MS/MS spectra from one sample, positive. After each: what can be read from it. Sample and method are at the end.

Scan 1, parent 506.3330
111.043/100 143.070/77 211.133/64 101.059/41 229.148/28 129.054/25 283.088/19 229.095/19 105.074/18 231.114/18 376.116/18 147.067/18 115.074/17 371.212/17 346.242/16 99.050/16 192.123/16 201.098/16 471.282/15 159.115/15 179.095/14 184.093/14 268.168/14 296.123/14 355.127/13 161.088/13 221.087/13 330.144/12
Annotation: Ion formula probably C25H48NO9+. Eluted at 5.8 min.
Peaks:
- 101.059 C5H9O2+
- 111.043 C6H7O2+
- 129.054 C6H9O3+
- 143.070 C7H11O3+
- 192.123 C8H18NO4+
- 211.133 C12H19O3+
- 268.168 C18H22NO+

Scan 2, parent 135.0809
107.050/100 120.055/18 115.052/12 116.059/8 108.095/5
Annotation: Likely formula C9H10O ([M+H]+, ion C9H11O+). Eluted at 5.8 min.
Candidates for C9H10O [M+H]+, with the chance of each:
- Chavicol, C=CCc1ccc(O)cc1, p=0.25
- 2-[(Z)-but-2-enylidene]-3-methylidenefuran, C=c1ccoc1=CC=CC, p=0.12
- anol, CC=Cc1ccc(O)cc1, p=0.12
- not listed, p=0.51
Peaks:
- 107.050 C7H7O+ (C2H4 lost)

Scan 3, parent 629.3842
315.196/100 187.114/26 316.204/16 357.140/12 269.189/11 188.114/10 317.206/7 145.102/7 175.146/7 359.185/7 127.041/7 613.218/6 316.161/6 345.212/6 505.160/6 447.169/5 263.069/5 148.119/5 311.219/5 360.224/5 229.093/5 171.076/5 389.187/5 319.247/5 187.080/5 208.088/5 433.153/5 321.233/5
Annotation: Ion formula probably C40H53O6+. This ion alone may not settle the call. Eluted at 5.9 min.
Peaks:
- 145.102 C11H13+
- 263.069 C17H11O3+
- 269.189 C19H25O+
- 311.219 C18H31O4+
- 315.196 C20H27O3+
- 319.247 C17H35O5+
- 359.185 C21H27O5+

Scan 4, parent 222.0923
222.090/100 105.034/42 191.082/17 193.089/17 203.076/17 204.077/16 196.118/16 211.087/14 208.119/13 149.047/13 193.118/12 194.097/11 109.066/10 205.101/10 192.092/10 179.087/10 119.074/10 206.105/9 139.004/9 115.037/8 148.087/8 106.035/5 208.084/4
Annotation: Precursor loses CO to 194.097, HNCO to 179.087. Eluted at 5.9 min.

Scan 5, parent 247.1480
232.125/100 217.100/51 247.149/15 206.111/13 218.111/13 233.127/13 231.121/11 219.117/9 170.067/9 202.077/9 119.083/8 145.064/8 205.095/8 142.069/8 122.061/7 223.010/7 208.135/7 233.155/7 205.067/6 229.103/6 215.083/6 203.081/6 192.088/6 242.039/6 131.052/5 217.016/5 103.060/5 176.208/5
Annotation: Tentative formulas, best first: C19H19+ 0.79. Under C19H19+: peaks explained: 219.117 C17H15+, 217.100 C17H13+. Eluted at 6.0 min.

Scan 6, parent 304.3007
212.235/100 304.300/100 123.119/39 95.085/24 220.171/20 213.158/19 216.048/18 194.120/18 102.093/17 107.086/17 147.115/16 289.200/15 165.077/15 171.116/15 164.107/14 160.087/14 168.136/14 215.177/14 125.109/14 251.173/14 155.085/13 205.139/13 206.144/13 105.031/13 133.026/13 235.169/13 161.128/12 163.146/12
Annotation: Ion formula probably C21H38N+. Some main peaks are unassigned, so the spectrum may be mixed. Eluted at 6.1 min.

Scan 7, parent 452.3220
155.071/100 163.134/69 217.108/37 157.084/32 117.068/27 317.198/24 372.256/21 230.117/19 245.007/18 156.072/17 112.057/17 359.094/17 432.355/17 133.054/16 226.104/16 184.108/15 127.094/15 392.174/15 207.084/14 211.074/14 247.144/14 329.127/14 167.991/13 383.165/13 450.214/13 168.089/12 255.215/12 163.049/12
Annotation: Ion formula probably C22H46NO8+. Eluted at 6.2 min.

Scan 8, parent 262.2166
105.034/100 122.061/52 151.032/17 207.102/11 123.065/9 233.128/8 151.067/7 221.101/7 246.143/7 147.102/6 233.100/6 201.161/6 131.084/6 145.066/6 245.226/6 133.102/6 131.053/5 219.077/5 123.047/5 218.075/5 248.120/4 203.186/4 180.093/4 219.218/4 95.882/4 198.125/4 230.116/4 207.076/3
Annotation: Ion formula probably C17H28NO+. Likely class: Benzene and substituted derivatives. Eluted at 6.4 min.
Candidates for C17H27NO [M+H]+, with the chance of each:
- N-decylbenzamide, CCCCCCCCCCNC(=O)c1ccccc1, p=0.20
- N-decan-2-ylbenzamide, CCCCCCCCC(C)NC(=O)c1ccccc1, p=0.03
- not listed, p=0.77
Peaks:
- 105.034 C7H5O+
- 122.061 C7H8NO+
- 131.084 C10H11+
- 133.102 C10H13+

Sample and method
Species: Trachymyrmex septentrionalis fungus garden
MS platform: maXis
Sample: latitude and longitude as deposited: 34.58 N, 78.45 W; method: reverse phase C18, ESI positive, maXis Q-TOF; material: fungus garden; extract: dichloromethane-methanol 2:1
Data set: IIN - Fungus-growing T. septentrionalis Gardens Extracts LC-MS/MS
